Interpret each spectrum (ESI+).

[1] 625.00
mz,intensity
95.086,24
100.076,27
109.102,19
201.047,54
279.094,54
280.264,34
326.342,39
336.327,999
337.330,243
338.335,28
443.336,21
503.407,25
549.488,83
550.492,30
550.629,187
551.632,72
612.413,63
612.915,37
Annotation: Reads as siloxane background ion. This scan alone may not settle the call. tR 12.5 min.

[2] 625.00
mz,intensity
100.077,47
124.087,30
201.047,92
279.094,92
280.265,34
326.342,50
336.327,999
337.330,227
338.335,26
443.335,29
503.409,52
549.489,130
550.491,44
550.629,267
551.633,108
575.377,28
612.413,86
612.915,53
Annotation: Reads as siloxane background ion. This scan alone may not settle the call. tR 12.5 min.

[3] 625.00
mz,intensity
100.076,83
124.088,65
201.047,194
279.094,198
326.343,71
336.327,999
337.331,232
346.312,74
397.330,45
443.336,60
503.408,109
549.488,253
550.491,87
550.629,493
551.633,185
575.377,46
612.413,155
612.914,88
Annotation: Reads as siloxane background ion. This scan alone may not settle the call. tR 12.5 min.

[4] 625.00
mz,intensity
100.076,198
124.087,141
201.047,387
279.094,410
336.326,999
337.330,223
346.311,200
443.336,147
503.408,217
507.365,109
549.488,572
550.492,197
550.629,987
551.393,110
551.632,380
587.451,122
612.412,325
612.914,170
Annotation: Reads as siloxane background ion. This scan alone may not settle the call. tR 12.5 min.

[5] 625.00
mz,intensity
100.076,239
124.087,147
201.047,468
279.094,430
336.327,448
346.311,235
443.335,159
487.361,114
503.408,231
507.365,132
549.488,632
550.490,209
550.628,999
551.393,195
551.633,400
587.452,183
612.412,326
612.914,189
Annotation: Reads as siloxane background ion. This scan alone may not settle the call. tR 12.5 min.

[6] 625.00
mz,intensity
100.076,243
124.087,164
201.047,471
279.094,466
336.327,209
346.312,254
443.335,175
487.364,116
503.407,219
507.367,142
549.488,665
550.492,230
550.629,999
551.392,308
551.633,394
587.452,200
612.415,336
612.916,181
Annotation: Reads as siloxane background ion. This scan alone may not settle the call. tR 12.5 min.

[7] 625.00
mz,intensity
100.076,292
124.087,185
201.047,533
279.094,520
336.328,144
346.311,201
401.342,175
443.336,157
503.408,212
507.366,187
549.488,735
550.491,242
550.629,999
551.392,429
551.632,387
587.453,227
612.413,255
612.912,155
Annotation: Reads as siloxane background ion. This scan alone may not settle the call. tR 12.5 min.

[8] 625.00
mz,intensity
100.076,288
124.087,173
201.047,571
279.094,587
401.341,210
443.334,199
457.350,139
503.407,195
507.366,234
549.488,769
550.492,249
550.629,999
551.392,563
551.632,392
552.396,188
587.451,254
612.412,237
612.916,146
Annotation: Reads as siloxane background ion. This scan alone may not settle the call. tR 12.5 min.

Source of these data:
Source given for the study: cover crops
Setting: hydroponic
Material: root exudate
Method: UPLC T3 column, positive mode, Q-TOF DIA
Data set: CoverCrop RootExudates LCMS/MS DIA
Tags: cover crops, root exudates
